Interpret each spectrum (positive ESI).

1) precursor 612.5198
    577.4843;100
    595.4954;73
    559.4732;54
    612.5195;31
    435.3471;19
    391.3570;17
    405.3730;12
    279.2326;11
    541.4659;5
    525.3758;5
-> Ion C36H70NO6+, likely [M+NH4]+ of C36H66O6; structure open. Confidence 0.86. tR 2.4 min.
Fragment ions: 612.5195 = C36H70NO6+ (precursor); 595.4954 = C36H67O6+ (NH3 lost); 577.4843 = C36H65O5+ (H2O + NH3 lost); 559.4732 = C36H63O4+ (2 H2O + NH3 lost); 405.3730 = C27H49O2+; 391.3570 = C26H47O2+; 279.2326 = C18H31O2+

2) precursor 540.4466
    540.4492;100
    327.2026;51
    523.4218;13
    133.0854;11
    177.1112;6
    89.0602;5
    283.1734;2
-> Ion C28H62NO8+, likely [M+NH4]+ of C28H58O8; structure open. Confidence 0.87. tR 2.4 min.
Candidates for C28H58O8 [M+NH4]+, with the chance of each: CCCCCCCCCCCCCCOCCOCCOCCOCCOCCOCCOCCO (0.26); CCCCCCCCCCCCC(C)OCCOCCOCCOCCOCCOCCOCCO (in silico) (0.06); other (0.68)
Fragment ions: 540.4492 = C28H62NO8+ (precursor); 523.4218 = C28H59O8+ (NH3 lost); 327.2026 = C14H31O8+; 283.1734 = C12H27O7+

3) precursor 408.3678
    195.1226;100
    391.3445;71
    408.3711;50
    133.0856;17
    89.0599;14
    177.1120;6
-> Tentatively 2-[2-[2-(2-tetradecoxyethoxy)ethoxy]ethoxy]ethanol, CCCCCCCCCCCCCCOCCOCCOCCOCCO or a related isomer (C22H46O5, [M+NH4]+). Class: Organooxygen compounds. Confidence 0.51. tR 2.5 min.
Candidates for C22H46O5 [M+NH4]+, with the chance of each: 2-[2-[2-(2-tetradecoxyethoxy)ethoxy]ethoxy]ethanol, CCCCCCCCCCCCCCOCCOCCOCCOCCO (0.51); other (0.49)
Fragment ions: 408.3711 = C22H50NO5+ (precursor); 195.1226 = C8H19O5+

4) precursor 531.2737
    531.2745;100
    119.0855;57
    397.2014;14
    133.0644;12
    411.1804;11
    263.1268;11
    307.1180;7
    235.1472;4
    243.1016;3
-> Tentative composition C33H39O6+. Another ion of the same compound would help confirm this. Confidence 0.61. tR 2.6 min.
Fragment ions: 531.2745 = C33H39O6+ (precursor); 411.1804 = C24H27O6+; 397.2014 = C24H29O5+; 307.1180 = C16H19O6+; 263.1268 = C15H19O4+; 243.1016 = C15H15O3+; 235.1472 = C18H19+; 133.0644 = C9H9O+; 119.0855 = C9H11+

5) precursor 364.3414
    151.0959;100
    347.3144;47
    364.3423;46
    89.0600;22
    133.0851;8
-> [M+NH4]+ of C20H42O4; probably 2-[2-(2-tetradecoxyethoxy)ethoxy]ethanol, CCCCCCCCCCCCCCOCCOCCOCCO or a near isomer. Class: Organooxygen compounds. Confidence 0.72. tR 2.7 min.
Candidates for C20H42O4 [M+NH4]+, with the chance of each: 2-[2-(2-tetradecoxyethoxy)ethoxy]ethanol, CCCCCCCCCCCCCCOCCOCCOCCO (0.72); other (0.28)
Fragment ions: 364.3423 = C20H46NO4+ (precursor); 347.3144 = C20H43O4+ (NH3 lost); 151.0959 = C6H15O4+

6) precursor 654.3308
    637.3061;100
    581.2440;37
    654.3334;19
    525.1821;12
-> Tentatively CC(C)(C)c1ccc(OP2(=O)OCC3(CO2)COP(=O)(Oc2ccc(C(C)(C)C)cc2C(C)(C)C)OC3)c(C(C)(C)C)c1 (C33H50O8P2, [M+NH4]+). Confidence 0.63. tR 2.7 min.
Candidates for C33H50O8P2 [M+NH4]+, with the chance of each: CC(C)(C)c1ccc(OP2(=O)OCC3(CO2)COP(=O)(Oc2ccc(C(C)(C)C)cc2C(C)(C)C)OC3)c(C(C)(C)C)c1 (0.63); other (0.37)
Fragment ions: 654.3334 = C33H54NO8P2+ (precursor); 637.3061 = C33H51O8P2+ (NH3 lost); 581.2440 = C29H43O8P2+ (C4H11N lost); 525.1821 = C25H35O8P2+

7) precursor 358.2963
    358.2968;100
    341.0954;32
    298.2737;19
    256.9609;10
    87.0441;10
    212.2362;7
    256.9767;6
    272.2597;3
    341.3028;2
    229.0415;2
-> Tentative composition C20H40NO4+. tR 2.8 min.

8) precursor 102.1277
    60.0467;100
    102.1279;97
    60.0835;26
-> Tentative composition C6H16N+. tR 2.9 min.

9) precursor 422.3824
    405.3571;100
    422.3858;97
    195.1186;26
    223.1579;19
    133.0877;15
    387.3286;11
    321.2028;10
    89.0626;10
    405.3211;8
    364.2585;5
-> Tentative composition C23H52NO5+. A better scan would help confirm this. Confidence 0.55. tR 3.1 min.
Candidates for C23H48O5 [M+NH4]+, with the chance of each: 2-[2-[2-(2-pentadecoxyethoxy)ethoxy]ethoxy]ethanol, CCCCCCCCCCCCCCCOCCOCCOCCOCCO (0.24); other (0.76)
Fragment ions: 422.3858 = C23H52NO5+ (precursor); 405.3571 = C23H49O5+ (NH3 lost)

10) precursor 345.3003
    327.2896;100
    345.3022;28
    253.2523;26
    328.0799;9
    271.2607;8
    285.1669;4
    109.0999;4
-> Tentatively the lipid MG 17:0 (C20H40O4, [M+H]+). A better scan would help confirm this. Confidence 0.52. tR 3.1 min.
Fragment ions: 345.3022 = C20H41O4+ (precursor); 327.2896 = C20H39O3+ (H2O lost); 253.2523 = C17H33O+ (C3H8O3 lost)

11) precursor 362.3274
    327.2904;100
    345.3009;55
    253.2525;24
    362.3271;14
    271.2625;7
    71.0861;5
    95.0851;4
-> Probably MG 17:0, C20H40O4, as [M+NH4]+. Confidence 0.83. tR 3.1 min.
Fragment ions: 362.3271 = C20H44NO4+ (precursor); 345.3009 = C20H41O4+ (NH3 lost); 327.2904 = C20H39O3+ (H2O + NH3 lost); 271.2625 = C17H35O2+ (C3H9NO2 lost); 253.2525 = C17H33O+; 95.0851 = C7H11+; 71.0861 = C5H11+

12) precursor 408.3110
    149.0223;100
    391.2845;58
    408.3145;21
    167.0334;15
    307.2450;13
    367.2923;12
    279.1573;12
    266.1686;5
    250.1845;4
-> Ion C24H42NO4+, likely [M+NH4]+ of C24H38O4; structure open. Class: Benzene and substituted derivatives. Confidence 0.85. tR 3.1 min.
Candidates for C24H38O4 [M+NH4]+, with the chance of each: Bis(2-ethylhexyl) terephthalate, CCCCC(CC)COC(=O)c1ccc(C(=O)OCC(CC)CCCC)cc1 (0.30); bis(2-ethylhexyl) benzene-1,3-dicarboxylate, CCCCC(CC)COC(=O)c1cccc(C(=O)OCC(CC)CCCC)c1 (0.09); dioctyl benzene-1,4-dicarboxylate, CCCCCCCCOC(=O)c1ccc(C(=O)OCCCCCCCC)cc1 (0.06); bis(6-methylheptyl) benzene-1,3-dicarboxylate, CC(C)CCCCCOC(=O)c1cccc(C(=O)OCCCCCC(C)C)c1 (0.04); dioctyl benzene-1,3-dicarboxylate, CCCCCCCCOC(=O)c1cccc(C(=O)OCCCCCCCC)c1 (0.04); other (0.47)
Fragment ions: 408.3145 = C24H42NO4+ (precursor); 391.2845 = C24H39O4+ (NH3 lost); 279.1573 = C16H23O4+; 167.0334 = C8H7O4+; 149.0223 = C8H5O3+

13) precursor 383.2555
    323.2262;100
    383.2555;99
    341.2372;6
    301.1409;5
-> Composition C20H40KO4+; not identified further. Another ion of the same compound would help confirm this. tR 3.2 min.

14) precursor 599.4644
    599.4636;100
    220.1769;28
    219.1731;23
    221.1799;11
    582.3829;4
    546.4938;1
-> Tentative composition C36H64NaO5+. Another ion of the same compound would help confirm this. tR 3.2 min.

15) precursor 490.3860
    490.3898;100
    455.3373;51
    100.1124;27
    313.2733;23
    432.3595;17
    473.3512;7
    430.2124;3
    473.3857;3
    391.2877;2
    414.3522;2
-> Tentative composition C30H52NO4+. A better scan would help confirm this. Confidence 0.63. tR 3.3 min.
Fragment ions: 490.3898 = C30H52NO4+ (precursor); 432.3595 = C28H48O3+•; 313.2733 = C19H37O3+; 100.1124 = C6H14N+

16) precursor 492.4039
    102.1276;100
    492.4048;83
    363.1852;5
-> Tentative composition C30H54NO4+. A better scan would help confirm this. Confidence 0.71. tR 3.4 min.
Fragment ions: 492.4048 = C30H54NO4+ (precursor); 102.1276 = C6H16N+

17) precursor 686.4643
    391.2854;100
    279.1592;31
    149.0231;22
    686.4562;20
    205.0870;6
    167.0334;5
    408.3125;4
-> Tentative composition C40H64NO8+. Another ion of the same compound would help confirm this. Confidence 0.80. tR 3.4 min.
Fragment ions: 686.4562 = C40H64NO8+ (precursor); 408.3125 = C24H42NO4+; 391.2854 = C24H39O4+; 279.1592 = C16H23O4+; 205.0870 = C12H13O3+; 167.0334 = C8H7O4+; 149.0231 = C8H5O3+

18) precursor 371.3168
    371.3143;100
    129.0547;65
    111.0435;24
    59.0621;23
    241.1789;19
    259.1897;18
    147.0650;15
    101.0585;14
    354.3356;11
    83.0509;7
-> Tentatively Di(2-ethylhexyl) adipate, CCCCC(CC)COC(=O)CCCCC(=O)OCC(CC)CCCC (C22H42O4, [M+H]+). Class: Fatty Acyls. A better scan would help confirm this. Confidence 0.50. tR 3.6 min.
Candidates for C22H42O4 [M+H]+, with the chance of each: Di(2-ethylhexyl) adipate, CCCCC(CC)COC(=O)CCCCC(=O)OCC(CC)CCCC (0.50); Dioctyl adipate, CCCCCCCCOC(=O)CCCCC(=O)OCCCCCCCC (0.11); other (0.39)
Fragment ions: 371.3143 = C22H43O4+ (precursor); 259.1897 = C14H27O4+; 241.1789 = C14H25O3+; 147.0650 = C6H11O4+; 129.0547 = C6H9O3+; 111.0435 = C6H7O2+

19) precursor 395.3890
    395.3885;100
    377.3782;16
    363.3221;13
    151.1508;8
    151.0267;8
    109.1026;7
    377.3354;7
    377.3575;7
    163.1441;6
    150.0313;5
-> Tentatively the lipid FA 26:1 (C26H50O2, [M+H]+). tR 3.7 min.

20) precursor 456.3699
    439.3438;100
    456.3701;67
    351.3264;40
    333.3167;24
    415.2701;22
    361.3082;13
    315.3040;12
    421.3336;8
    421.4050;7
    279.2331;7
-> Ion C26H50NO5+, likely [M+NH4]+ of C26H46O5; structure open. Confidence 0.88. tR 4.0 min.
Candidates for C26H46O5 [M+NH4]+, with the chance of each: CCCCCCCCCCCCCCCCCC=C1CC(CO)(COC(C)=O)OC1=O (0.23); other (0.77)
Fragment ions: 456.3701 = C26H50NO5+ (precursor); 439.3438 = C26H47O5+ (NH3 lost); 421.3336 = C26H45O4+ (H2O + NH3 lost); 361.3082 = C24H41O2+ (C2H9NO3 lost); 351.3264 = C23H43O2+; 333.3167 = C23H41O+; 315.3040 = C23H39+; 279.2331 = C18H31O2+

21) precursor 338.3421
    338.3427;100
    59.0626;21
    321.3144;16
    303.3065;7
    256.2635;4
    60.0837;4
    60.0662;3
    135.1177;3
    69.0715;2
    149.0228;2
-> Composition C22H44NO+; not identified further. tR 4.0 min.

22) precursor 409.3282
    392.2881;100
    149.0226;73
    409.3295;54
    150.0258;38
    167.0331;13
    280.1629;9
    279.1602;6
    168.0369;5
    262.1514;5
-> Composition C23H46NaO4+; not identified further. Another ion of the same compound would help confirm this. tR 4.0 min.

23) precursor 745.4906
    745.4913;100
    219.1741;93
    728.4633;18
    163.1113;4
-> Tentatively CC(C)(C)c1cc(Cn2c(=O)n(Cc3cc(C(C)(C)C)c(O)c(C(C)(C)C)c3)c(=O)n(Cc3cc(C(C)(C)C)c(O)c(C(C)(C)C)c3)c2=O)ccc1O (C44H61N3O6, [M+NH4]+). Class: Benzene and substituted derivatives. Confidence 0.67. tR 4.2 min.
Candidates for C44H61N3O6 [M+NH4]+, with the chance of each: CC(C)(C)c1cc(Cn2c(=O)n(Cc3cc(C(C)(C)C)c(O)c(C(C)(C)C)c3)c(=O)n(Cc3cc(C(C)(C)C)c(O)c(C(C)(C)C)c3)c2=O)ccc1O (0.67); other (0.33)
Fragment ions: 745.4913 = C44H65N4O6+ (precursor); 728.4633 = C44H62N3O6+ (NH3 lost); 219.1741 = C15H23O+; 163.1113 = C11H15O+

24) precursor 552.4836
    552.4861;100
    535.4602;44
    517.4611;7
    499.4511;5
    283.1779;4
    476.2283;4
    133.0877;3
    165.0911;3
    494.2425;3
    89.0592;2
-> Tentative composition C30H66NO7+. tR 4.4 min.

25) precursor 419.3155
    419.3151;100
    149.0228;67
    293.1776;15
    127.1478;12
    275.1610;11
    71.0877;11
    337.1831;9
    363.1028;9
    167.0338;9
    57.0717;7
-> Ion C26H43O4+, likely [M+H]+ of C26H42O4; structure open. A better scan would help confirm this. Confidence 0.80. tR 4.5 min.
Candidates for C26H42O4 [M+H]+, with the chance of each: Diisononyl phthalate, CC(C)CCCCCCOC(=O)c1ccccc1C(=O)OCCCCCCC(C)C (0.06); Bis(3,5,5-trimethylhexyl) phthalate, CC(CCOC(=O)c1ccccc1C(=O)OCCC(C)CC(C)(C)C)CC(C)(C)C (0.04); bis(4,6-dimethylheptyl) benzene-1,2-dicarboxylate, CC(C)CC(C)CCCOC(=O)c1ccccc1C(=O)OCCCC(C)CC(C)C (0.04); bis(4,5-dimethylheptyl) benzene-1,2-dicarboxylate, CCC(C)C(C)CCCOC(=O)c1ccccc1C(=O)OCCCC(C)C(C)CC (0.03); other (0.83)
Fragment ions: 419.3151 = C26H43O4+ (precursor); 167.0338 = C8H7O4+; 149.0228 = C8H5O3+; 127.1478 = C9H19+

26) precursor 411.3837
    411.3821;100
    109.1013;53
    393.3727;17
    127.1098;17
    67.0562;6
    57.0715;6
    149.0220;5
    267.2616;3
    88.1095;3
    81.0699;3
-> Composition C26H51O3+; not identified further. Class: Fatty Acyls. A better scan would help confirm this. Confidence 0.96. tR 4.6 min.
Fragment ions: 411.3821 = C26H51O3+ (precursor); 393.3727 = C26H49O2+ (H2O lost); 109.1013 = C8H13+; 81.0699 = C6H9+

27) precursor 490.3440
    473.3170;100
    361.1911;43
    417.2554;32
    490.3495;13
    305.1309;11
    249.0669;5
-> Tentative composition C29H49NO3P+. Class: Benzene and substituted derivatives. Confidence 0.78. tR 4.6 min.
Candidates for C29H45O3P [M+NH4]+, with the chance of each: bis(2,4-ditert-butylphenyl) methyl phosphite, COP(Oc1ccc(C(C)(C)C)cc1C(C)(C)C)Oc1ccc(C(C)(C)C)cc1C(C)(C)C (0.30); CC(C)(C)c1ccc(OP(C)(=O)Oc2ccc(C(C)(C)C)cc2C(C)(C)C)c(C(C)(C)C)c1 (0.11); other (0.59)
Fragment ions: 490.3495 = C29H49NO3P+ (precursor); 473.3170 = C29H46O3P+ (NH3 lost); 417.2554 = C25H38O3P+ (C4H11N lost); 361.1911 = C21H30O3P+; 305.1309 = C17H22O3P+; 249.0669 = C13H14O3P+

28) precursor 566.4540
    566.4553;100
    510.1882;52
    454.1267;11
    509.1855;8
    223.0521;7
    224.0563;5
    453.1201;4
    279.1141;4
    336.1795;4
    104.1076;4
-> Tentative composition C30H65NO6P+. tR 4.7 min.

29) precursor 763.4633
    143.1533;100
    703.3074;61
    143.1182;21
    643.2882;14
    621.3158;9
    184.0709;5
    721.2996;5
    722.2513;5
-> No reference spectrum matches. No formula scored well. Low-mass fragments fit 143.1533 C8H19N2+, 143.1182 C7H15N2O+. tR 4.7 min.

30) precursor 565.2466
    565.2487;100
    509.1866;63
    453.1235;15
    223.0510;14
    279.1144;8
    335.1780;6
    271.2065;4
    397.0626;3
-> Tentative composition C29H43O7P2+. Confidence 0.58. tR 4.7 min.
Fragment ions: 565.2487 = C29H43O7P2+ (precursor); 509.1866 = C25H35O7P2+ (C4H8 lost); 453.1235 = C21H27O7P2+; 279.1144 = C15H20O3P+; 271.2065 = C19H27O+; 223.0510 = C11H12O3P+

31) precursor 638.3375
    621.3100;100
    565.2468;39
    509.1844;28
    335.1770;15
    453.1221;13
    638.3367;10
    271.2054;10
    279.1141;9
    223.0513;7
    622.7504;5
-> Tentative composition C33H54NO7P2+. Confidence 0.59. tR 4.7 min.
Candidates for C33H50O7P2 [M+NH4]+, with the chance of each: CC(C)(C)c1ccc(OP2OCC3(CO2)COP(=O)(Oc2ccc(C(C)(C)C)cc2C(C)(C)C)OC3)c(C(C)(C)C)c1 (0.39); other (0.61)
Fragment ions: 638.3367 = C33H54NO7P2+ (precursor); 621.3100 = C33H51O7P2+ (NH3 lost); 565.2468 = C29H43O7P2+ (C4H11N lost); 509.1844 = C25H35O7P2+; 453.1221 = C21H27O7P2+; 335.1770 = C19H28O3P+; 279.1141 = C15H20O3P+; 271.2054 = C19H27O+; 223.0513 = C11H12O3P+

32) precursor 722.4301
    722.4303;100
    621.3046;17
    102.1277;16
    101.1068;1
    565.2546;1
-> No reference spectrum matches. No formula scored well. Low-mass fragments fit 102.1277 C6H16N+, 101.1068 C5H13N2+. tR 4.8 min.

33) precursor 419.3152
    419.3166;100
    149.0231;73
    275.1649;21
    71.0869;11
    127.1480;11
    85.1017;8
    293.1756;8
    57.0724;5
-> [M+H]+ of C26H42O4; probably Diisononyl phthalate, CC(C)CCCCCCOC(=O)c1ccccc1C(=O)OCCCCCCC(C)C or a near isomer. Class: Benzene and substituted derivatives. Confidence 0.76. tR 4.9 min.
Candidates for C26H42O4 [M+H]+, with the chance of each: Diisononyl phthalate, CC(C)CCCCCCOC(=O)c1ccccc1C(=O)OCCCCCCC(C)C (0.76); Bis(3,5,5-trimethylhexyl) phthalate, CC(CCOC(=O)c1ccccc1C(=O)OCCC(C)CC(C)(C)C)CC(C)(C)C (0.08); other (0.16)
Fragment ions: 419.3166 = C26H43O4+ (precursor); 293.1756 = C17H25O4+; 275.1649 = C17H23O3+; 149.0231 = C8H5O3+; 127.1480 = C9H19+; 85.1017 = C6H13+

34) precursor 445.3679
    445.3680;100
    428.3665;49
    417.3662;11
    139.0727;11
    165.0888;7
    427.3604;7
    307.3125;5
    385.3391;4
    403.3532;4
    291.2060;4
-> Tentative composition C29H49O3+. Confidence 0.90. tR 4.9 min.
Fragment ions: 445.3680 = C29H49O3+ (precursor); 428.3665 = C29H48O2+•

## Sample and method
Run type: pooled QC
Method: reversed-phase LC-MS QTOF positive mode
Dataset: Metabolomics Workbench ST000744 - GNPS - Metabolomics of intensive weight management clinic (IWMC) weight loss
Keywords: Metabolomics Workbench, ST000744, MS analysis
